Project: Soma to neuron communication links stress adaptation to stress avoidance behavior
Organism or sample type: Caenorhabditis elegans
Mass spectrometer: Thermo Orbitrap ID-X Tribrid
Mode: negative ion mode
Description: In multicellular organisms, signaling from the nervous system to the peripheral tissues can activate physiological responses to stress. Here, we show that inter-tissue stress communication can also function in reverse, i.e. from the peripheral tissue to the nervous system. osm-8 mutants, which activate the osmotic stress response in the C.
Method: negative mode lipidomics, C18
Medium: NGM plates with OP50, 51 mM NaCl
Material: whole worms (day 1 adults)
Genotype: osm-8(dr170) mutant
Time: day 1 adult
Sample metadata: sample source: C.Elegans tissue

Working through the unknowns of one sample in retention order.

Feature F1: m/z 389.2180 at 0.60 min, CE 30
MAJOR, > 50 %: 59.014 [C2H3O2-]
MODERATE, 10–50 %: 250.619; 119.781; 79.717
What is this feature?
The ion is C19H33O8-. This scan alone may not settle the call. Estimated probability 0.95. The spectrum may be mixed.

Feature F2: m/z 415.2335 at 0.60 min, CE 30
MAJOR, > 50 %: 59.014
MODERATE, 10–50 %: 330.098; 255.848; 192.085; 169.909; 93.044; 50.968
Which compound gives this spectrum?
The ion is C21H35O8-. This scan alone may not settle the call. Some main peaks are unassigned, so the spectrum may be mixed. The spectrum may be mixed.

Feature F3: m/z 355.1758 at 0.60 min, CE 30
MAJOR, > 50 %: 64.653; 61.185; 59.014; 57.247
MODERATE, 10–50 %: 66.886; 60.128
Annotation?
Ion formula probably C18H27O7-. This scan alone may not settle the call. Some main peaks are unassigned, so the spectrum may be mixed. The spectrum may be mixed.

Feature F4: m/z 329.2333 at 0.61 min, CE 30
MAJOR, > 50 %: 59.014 [C2H3O2-]
MODERATE, 10–50 %: 329.234 [C18H33O5- (precursor)]; 143.072 [C7H11O3-]; 87.009 [C3H3O3-]
Which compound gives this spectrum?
Ion formula probably C18H33O5-. Estimated probability 0.57. The spectrum may be mixed.

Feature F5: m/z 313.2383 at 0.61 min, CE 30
MAJOR, > 50 %: 313.240 [C18H33O4- (precursor)]; 59.014 [C2H3O2-]
MODERATE, 10–50 %: 143.901
Best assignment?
Ion formula probably C18H33O4-. Estimated probability 0.71. The spectrum may be mixed.

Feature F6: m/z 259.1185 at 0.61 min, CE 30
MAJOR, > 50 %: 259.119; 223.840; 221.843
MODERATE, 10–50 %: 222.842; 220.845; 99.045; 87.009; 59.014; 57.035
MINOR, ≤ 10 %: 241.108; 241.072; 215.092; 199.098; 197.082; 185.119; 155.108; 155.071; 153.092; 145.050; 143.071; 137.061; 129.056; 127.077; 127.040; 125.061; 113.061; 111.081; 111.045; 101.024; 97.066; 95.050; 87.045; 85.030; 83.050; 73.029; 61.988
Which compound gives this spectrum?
Likely formula C12H20O6 ([M-H]-, ion C12H19O6-). The spectrum may be mixed.

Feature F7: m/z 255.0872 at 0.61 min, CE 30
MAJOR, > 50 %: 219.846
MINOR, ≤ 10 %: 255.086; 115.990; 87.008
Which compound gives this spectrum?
Ion formula probably C12H15O6-. This scan alone may not settle the call. The spectrum may be mixed.

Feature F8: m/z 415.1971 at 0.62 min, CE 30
MAJOR, > 50 %: 59.014 [C2H3O2-]
MODERATE, 10–50 %: 383.124; 332.859; 284.797; 87.009 [C3H3O3-]; 56.049
Best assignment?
Ion formula probably C20H31O9-. Estimated probability 0.65. The spectrum may be mixed.

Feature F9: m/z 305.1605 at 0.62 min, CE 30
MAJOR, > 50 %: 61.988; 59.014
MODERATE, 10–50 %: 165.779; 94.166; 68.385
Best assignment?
Ion formula probably C14H25O7-. This ion alone may not settle the call. Some main peaks are unassigned, so the spectrum may be mixed. The spectrum may be mixed.

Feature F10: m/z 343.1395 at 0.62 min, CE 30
MAJOR, > 50 %: 59.014 [C2H3O2-]
MODERATE, 10–50 %: 238.579; 221.532; 119.817; 95.059; 87.009 [C3H3O3-]; 68.700
What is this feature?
The ion is C16H23O8-. Estimated probability 0.96. The spectrum may be mixed.

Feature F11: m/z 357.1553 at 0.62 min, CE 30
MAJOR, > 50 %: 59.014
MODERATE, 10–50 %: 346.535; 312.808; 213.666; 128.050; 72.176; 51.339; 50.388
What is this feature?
Ion formula probably C17H25O8-. Some main peaks are unassigned, so the spectrum may be mixed. The spectrum may be mixed.

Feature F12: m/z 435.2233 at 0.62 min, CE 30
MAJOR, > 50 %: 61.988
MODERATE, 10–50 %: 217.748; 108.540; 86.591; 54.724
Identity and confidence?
Ion formula probably C20H35O10-. This scan alone may not settle the call. Some main peaks are unassigned, so the spectrum may be mixed. The spectrum may be mixed.

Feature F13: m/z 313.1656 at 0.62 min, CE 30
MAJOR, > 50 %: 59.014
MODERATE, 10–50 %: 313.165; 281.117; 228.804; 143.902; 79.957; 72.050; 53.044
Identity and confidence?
Ion formula probably C16H25O6-. This scan alone may not settle the call. The spectrum may be mixed.

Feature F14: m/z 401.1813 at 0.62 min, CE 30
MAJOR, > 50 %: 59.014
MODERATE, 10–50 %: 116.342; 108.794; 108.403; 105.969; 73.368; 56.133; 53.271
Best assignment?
Ion formula probably C19H29O9-. This scan alone may not settle the call. Some main peaks are unassigned, so the spectrum may be mixed. The spectrum may be mixed.

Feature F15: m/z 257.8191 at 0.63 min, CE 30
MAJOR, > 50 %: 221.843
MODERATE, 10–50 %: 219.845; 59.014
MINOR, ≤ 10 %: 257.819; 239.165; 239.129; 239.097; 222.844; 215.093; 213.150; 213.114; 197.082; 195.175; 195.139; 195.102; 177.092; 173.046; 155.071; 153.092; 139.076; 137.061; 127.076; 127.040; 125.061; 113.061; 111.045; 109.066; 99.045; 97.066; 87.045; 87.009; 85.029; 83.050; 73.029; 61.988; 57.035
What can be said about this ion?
Reads as inorganic or metal-containing ion. This scan alone may not settle the call. Estimated probability 0.78. The spectrum may be mixed.
